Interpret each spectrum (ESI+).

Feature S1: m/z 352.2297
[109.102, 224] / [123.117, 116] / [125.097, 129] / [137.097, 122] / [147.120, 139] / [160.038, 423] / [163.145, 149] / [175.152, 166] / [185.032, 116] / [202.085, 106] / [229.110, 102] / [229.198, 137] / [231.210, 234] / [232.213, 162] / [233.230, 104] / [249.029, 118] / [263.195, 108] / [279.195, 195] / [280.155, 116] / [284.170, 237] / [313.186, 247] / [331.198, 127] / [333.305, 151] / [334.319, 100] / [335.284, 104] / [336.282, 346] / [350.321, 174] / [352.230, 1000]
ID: Small ions: 125.097 C8H13O+, 123.117 C9H15+, 109.102 C8H13+. Observed at 342 s.

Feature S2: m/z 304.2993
[91.054, 142] C7H7+ / [92.058, 59] / [113.059, 19] / [137.101, 12] / [137.126, 13] / [143.112, 14] / [158.127, 10] / [166.158, 10] C11H20N+ / [179.068, 11] / [205.160, 20] / [207.141, 14] / [211.816, 12] / [212.238, 165] C14H30N+ loss of C7H8 / [213.241, 15] / [214.872, 7] / [215.172, 15] / [231.171, 5] / [233.125, 15] / [235.171, 16] / [239.200, 18] / [243.159, 18] / [245.176, 14] / [264.212, 10] / [269.185, 8] / [284.291, 10] / [302.254, 21] / [302.310, 22] / [304.297, 1000] C21H38N+ precursor
ID: Likely Benzododecinium, CCCCCCCCCCCC[N+](C)(C)Cc1ccccc1 or a close isomer (C21H38N, [M]+). Likely class: Benzene and substituted derivatives. This scan alone may not settle the call. Observed at 352 s.
Ranked candidates for C21H38N [M]+: 39% Benzododecinium, CCCCCCCCCCCC[N+](C)(C)Cc1ccccc1 | 61% not listed

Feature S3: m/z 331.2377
[90.054, 55] C3H8NO2+ / [93.073, 67] / [99.084, 56] / [157.120, 75] / [162.061, 54] / [165.054, 53] / [181.124, 73] / [189.162, 49] C14H21+ / [191.104, 58] / [201.123, 48] / [223.102, 55] / [231.238, 74] / [235.203, 58] / [253.215, 64] C16H29O2+ loss of C4H2N2 / [256.231, 47] / [258.191, 67] / [261.259, 43] / [263.165, 71] / [269.189, 84] C19H25O+ loss of CH6N2O / [271.204, 1000] C19H27O+ loss of CH4N2O / [272.211, 179] / [300.079, 50] / [312.327, 40] / [313.259, 43] / [315.239, 133] / [329.190, 54] / [329.268, 56] / [331.237, 309] C20H31N2O2+ precursor
ID: Ion formula probably C20H31N2O2+. Observed at 342 s.

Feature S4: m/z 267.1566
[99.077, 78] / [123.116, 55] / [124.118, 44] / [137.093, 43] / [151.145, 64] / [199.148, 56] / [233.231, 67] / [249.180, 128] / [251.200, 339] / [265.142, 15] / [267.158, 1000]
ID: Ion formula probably C15H23O4+. This scan alone may not settle the call. Observed at 342 s.

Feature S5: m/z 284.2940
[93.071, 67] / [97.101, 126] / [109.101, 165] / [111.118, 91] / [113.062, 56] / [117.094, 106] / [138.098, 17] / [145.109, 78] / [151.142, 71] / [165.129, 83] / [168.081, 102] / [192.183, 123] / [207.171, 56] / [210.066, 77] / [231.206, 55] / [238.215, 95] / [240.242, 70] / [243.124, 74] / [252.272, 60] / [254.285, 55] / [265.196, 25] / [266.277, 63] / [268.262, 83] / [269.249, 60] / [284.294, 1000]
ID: C18H38NO+; most likely C18H37NO as [M+H]+. No structure assigned. Observed at 343 s.

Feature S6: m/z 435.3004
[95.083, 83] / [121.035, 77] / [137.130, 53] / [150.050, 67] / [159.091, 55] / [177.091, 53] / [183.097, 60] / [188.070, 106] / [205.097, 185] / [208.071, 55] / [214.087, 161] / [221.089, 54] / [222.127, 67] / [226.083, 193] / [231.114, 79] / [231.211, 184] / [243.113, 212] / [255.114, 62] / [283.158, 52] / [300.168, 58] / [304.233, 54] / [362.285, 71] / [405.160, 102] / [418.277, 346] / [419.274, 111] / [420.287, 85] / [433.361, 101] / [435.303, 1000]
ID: Ion formula probably C28H39N2O2+. Observed at 340 s.

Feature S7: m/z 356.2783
[88.042, 71] / [89.060, 103] / [102.057, 70] / [105.064, 69] / [106.050, 603] C3H8NO3+ / [107.069, 1000] C4H11O3+ / [108.070, 77] / [119.084, 67] / [121.110, 66] / [133.061, 64] / [148.057, 141] / [159.021, 78] / [170.101, 143] / [175.118, 73] / [182.110, 66] / [187.026, 195] / [233.224, 62] / [241.272, 62] / [257.148, 74] / [273.181, 67] / [275.255, 166] / [279.236, 56] / [282.278, 113] C18H36NO+ loss of C2H2O3 / [297.246, 91] / [298.254, 67] / [315.082, 60] / [354.303, 76] / [356.278, 282] C20H38NO4+ precursor
ID: Ion formula probably C20H38NO4+. Observed at 351 s.

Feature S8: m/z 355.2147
[89.058, 32] / [106.049, 208] / [107.071, 1000] C4H11O3+ / [124.994, 37] / [127.112, 55] C8H15O+ / [131.092, 42] / [166.134, 37] / [169.195, 46] C12H25+ / [180.108, 30] / [187.028, 273] / [188.026, 29] / [189.017, 31] / [197.121, 38] / [205.038, 73] / [207.145, 44] / [211.156, 35] / [221.128, 37] / [242.251, 35] / [246.236, 55] / [251.234, 43] / [275.261, 207] / [277.215, 33] / [282.241, 32] / [282.278, 61] / [294.208, 35] / [295.159, 30] / [331.302, 40] / [353.187, 35]
ID: Ion formula probably C16H35O6S+. Observed at 352 s.
Ranked candidates for C16H34O6S [M+H]+: 38% 2-(2-dodecoxyethoxy)ethyl hydrogen sulfate, CCCCCCCCCCCCOCCOCCOS(=O)(=O)O | 13% dodecyl 2-(2-hydroxyethoxy)ethyl sulfate, CCCCCCCCCCCCOS(=O)(=O)OCCOCCO | 49% not listed

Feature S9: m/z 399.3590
[296.296, 1000] C19H38NO+ / [297.299, 164] / [399.358, 195] C23H47N2O3+ precursor
ID: Likely pendecamaine, CCCCCCCCCCCCCCCC(=O)NCCC[N+](C)(C)CC(=O)[O-] or a close isomer (C23H46N2O3, [M+H]+). Likely class: Carboxylic acids and derivatives. Observed at 347 s.
Ranked candidates for C23H46N2O3 [M+H]+: 80% pendecamaine, CCCCCCCCCCCCCCCC(=O)NCCC[N+](C)(C)CC(=O)[O-] | 20% not listed

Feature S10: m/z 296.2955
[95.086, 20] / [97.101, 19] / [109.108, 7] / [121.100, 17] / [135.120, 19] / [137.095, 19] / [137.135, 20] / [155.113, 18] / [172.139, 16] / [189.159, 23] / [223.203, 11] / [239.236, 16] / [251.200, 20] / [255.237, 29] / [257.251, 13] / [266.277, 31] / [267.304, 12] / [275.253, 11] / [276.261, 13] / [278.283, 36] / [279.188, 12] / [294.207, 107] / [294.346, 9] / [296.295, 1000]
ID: Ion formula probably C19H38NO+. This scan alone may not settle the call. Observed at 346 s.

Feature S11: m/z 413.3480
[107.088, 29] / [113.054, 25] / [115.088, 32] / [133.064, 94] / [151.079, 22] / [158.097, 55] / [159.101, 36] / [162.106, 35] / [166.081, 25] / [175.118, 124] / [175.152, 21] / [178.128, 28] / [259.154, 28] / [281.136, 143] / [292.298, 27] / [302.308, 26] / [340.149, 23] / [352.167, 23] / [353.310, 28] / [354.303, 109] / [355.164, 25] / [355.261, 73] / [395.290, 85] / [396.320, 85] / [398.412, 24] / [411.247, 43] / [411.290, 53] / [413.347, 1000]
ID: Ion formula probably C22H45N4O3+. Observed at 344 s.

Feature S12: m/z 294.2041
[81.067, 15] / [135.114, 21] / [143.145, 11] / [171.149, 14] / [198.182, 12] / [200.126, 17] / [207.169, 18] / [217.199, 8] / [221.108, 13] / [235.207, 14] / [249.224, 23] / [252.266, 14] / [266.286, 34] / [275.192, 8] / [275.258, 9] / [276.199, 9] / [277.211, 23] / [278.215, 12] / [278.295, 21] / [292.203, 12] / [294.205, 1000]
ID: Ion formula C15H29NNaO3+; adduct and structure open. This scan alone may not settle the call. Observed at 345 s.

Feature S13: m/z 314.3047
[95.084, 37] / [106.050, 129] / [117.057, 23] / [203.179, 24] / [221.192, 81] / [225.219, 29] / [266.283, 81] C18H36N+ loss of CH4O2 / [278.288, 40] / [296.295, 1000] C19H38NO+ loss of H2O / [297.298, 240] / [298.297, 31] / [314.302, 69] C19H40NO2+ precursor
ID: Ion formula C19H40NO2+; adduct and structure open. This scan alone may not settle the call. Observed at 351 s.

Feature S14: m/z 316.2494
[106.050, 1000] C3H8NO3+ / [107.045, 95] / [124.124, 32] / [131.074, 67] / [139.151, 43] / [149.063, 56] / [149.106, 46] / [162.140, 55] / [211.206, 131] C14H27O+ / [221.185, 35] / [225.237, 37] / [241.210, 38] / [257.213, 61] C15H29O3+ loss of C2H5NO / [266.281, 77] / [266.311, 37] / [267.280, 37] / [270.241, 51] C16H32NO2+ loss of CH2O2 / [275.139, 44] / [278.290, 62] / [279.292, 35] / [282.022, 39] / [296.294, 686] / [297.218, 40] / [297.298, 264] / [298.228, 114] / [298.307, 96] / [314.257, 35] / [316.248, 545] C17H34NO4+ precursor
ID: Ion formula C17H34NO4+; adduct and structure open. Likely class: Carboxylic acids and derivatives. This scan alone may not settle the call. Observed at 350 s.

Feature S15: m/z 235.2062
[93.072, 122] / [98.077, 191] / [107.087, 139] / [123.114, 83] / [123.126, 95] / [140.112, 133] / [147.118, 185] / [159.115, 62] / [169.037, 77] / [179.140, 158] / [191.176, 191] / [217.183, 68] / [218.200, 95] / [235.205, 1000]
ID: Ion formula C16H27O+; adduct and structure open. This scan alone may not settle the call. Observed at 349 s.

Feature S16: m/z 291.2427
[79.057, 13] / [87.055, 12] C3H7N2O+ / [95.083, 17] / [98.096, 38] C6H12N+ / [107.086, 16] C8H11+ / [121.103, 45] / [135.116, 33] C10H15+ / [137.132, 13] C10H17+ / [141.103, 56] C7H13N2O+ / [147.115, 11] / [149.133, 38] C11H17+ / [161.130, 21] / [163.147, 12] C12H19+ / [167.118, 10] C9H15N2O+ / [175.150, 27] / [176.149, 10] / [183.146, 14] / [205.196, 23] C15H25+ loss of C3H6N2O / [206.196, 16] / [209.167, 14] / [231.210, 106] C17H27+ loss of CH4N2O / [232.212, 42] / [235.173, 10] / [248.238, 33] C17H30N+ loss of HNCO / [249.205, 10] / [249.243, 13] / [274.214, 20] C18H28NO+ loss of NH3 / [291.243, 1000] C18H31N2O+ precursor
ID: C18H31N2O+; most likely C18H30N2O as [M+H]+. No structure assigned. Observed at 343 s.

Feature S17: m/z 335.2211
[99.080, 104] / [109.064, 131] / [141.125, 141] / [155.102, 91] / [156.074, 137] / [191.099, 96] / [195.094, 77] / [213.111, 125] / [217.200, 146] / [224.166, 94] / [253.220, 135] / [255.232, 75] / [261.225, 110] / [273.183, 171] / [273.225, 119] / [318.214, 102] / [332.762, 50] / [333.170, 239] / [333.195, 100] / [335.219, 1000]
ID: Ion formula probably C20H31O4+. This scan alone may not settle the call. Observed at 351 s.

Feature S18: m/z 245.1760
[89.018, 69] / [93.070, 94] C7H9+ / [97.101, 168] C7H13+ / [107.083, 159] / [109.020, 57] / [124.087, 65] / [125.095, 171] C8H13O+ / [143.105, 97] / [143.133, 56] / [153.090, 69] / [154.099, 171] / [171.104, 68] / [171.134, 69] / [187.088, 42] / [199.139, 56] / [212.932, 70] / [216.767, 24] / [217.142, 1000] C11H21O4+ loss of C2H4 / [218.144, 161] / [245.172, 320] C13H25O4+ precursor
ID: C13H25O4+; most likely C13H24O4 as [M+H]+. No structure assigned. This scan alone may not settle the call. Observed at 339 s.
Ranked candidates for C13H24O4 [M+H]+: 10% Diethyl azelate, CCOC(=O)CCCCCCCC(=O)OCC | 4% diethyl 2-hexylpropanedioate, CCCCCCC(C(=O)OCC)C(=O)OCC | 86% not listed

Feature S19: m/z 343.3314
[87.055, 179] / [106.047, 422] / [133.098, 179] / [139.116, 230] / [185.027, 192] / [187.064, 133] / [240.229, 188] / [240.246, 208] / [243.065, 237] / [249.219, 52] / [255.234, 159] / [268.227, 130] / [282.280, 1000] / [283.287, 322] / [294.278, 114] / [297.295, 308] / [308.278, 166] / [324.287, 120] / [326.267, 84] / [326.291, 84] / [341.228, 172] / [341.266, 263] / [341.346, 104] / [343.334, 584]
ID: Ion formula probably C20H43N2O2+. Observed at 347 s.

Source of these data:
Organism or sample type: Homo sapiens
Mass spectrometer: maXis
Preparation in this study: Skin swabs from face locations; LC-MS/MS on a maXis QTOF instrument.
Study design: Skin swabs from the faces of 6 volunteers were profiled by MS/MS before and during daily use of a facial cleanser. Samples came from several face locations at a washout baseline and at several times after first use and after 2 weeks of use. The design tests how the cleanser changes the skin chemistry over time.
Material: facial skin swab
Treatment: Colgate facial cleanser
Time: day 14, 4 hours after use
Title: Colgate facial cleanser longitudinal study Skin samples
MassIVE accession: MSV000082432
